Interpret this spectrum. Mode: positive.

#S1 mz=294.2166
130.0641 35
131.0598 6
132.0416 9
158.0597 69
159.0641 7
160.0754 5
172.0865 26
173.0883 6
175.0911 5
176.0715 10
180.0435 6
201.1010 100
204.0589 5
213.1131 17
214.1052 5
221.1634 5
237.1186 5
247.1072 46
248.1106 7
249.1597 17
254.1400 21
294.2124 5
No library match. No formula scored well. Small ions: 130.0641 C9H8N+. Often a marker: 130.0641 (indole methylene); isomers are possible. RT 13.1 min.

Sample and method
Organism or sample type: Cutibacterium acnes
Instrument: maXis
Time: day 9
Material: culture supernatant
Strain: KPA171202
Medium: BHI broth, anaerobic
Extract: methanol-water (4:1)
Treatment: monoculture
Study: C.acnes and S.aureus BHI coculture
MassIVE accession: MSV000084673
